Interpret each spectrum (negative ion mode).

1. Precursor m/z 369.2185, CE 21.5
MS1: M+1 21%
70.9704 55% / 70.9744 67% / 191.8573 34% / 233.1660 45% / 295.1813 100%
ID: Tentative composition C22H29N2O3-. This scan alone may not settle the call. It comes off at 2431 s.

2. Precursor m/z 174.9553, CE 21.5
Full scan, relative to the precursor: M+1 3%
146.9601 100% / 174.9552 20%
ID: Likely inorganic or metal-containing ion. Estimated probability 0.80. It comes off at 2430 s.

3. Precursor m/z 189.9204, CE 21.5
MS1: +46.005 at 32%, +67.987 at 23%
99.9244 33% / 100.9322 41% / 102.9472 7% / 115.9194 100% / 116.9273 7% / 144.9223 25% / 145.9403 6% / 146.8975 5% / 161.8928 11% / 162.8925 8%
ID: Likely inorganic or metal-containing ion. Estimated probability 0.80. It comes off at 2430 s.

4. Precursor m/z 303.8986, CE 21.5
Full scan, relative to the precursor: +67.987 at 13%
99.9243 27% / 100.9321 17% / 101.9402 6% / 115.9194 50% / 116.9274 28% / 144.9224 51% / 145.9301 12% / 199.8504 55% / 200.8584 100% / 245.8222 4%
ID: Likely inorganic or metal-containing ion. Estimated probability 0.80. It comes off at 2430 s.

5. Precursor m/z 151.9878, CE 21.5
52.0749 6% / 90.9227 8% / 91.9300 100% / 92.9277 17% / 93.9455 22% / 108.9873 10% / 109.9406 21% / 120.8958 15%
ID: Likely inorganic or metal-containing ion. Estimated probability 0.80. It comes off at 2430 s.

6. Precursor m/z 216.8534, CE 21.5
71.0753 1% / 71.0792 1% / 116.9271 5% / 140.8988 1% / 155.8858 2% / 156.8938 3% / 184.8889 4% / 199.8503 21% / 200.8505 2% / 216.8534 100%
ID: Likely inorganic or metal-containing ion. Estimated probability 0.80. It comes off at 2431 s.

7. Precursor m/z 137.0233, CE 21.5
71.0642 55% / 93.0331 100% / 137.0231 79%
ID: Likely inorganic or metal-containing ion. This scan alone may not settle the call. Estimated probability 0.78. The spectrum may be mixed. It comes off at 2430 s.

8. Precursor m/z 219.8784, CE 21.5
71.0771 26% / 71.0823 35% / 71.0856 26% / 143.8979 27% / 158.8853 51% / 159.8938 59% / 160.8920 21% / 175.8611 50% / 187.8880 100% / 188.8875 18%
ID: Likely inorganic or metal-containing ion. Estimated probability 0.80. It comes off at 2429 s.

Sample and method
Sample origin: Solanum lycopersicum
MS platform: Thermo Q Exactive Plus Orbitrap
Study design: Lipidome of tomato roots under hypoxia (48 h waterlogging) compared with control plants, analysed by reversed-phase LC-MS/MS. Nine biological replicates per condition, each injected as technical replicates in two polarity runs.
This injection: treatment: hypoxia (48 h waterlogging); extract: isopropanol/chloroform/methanol lipid extraction; material: roots; strain: Moneymaker; method: C30 reversed phase, negative mode
Study: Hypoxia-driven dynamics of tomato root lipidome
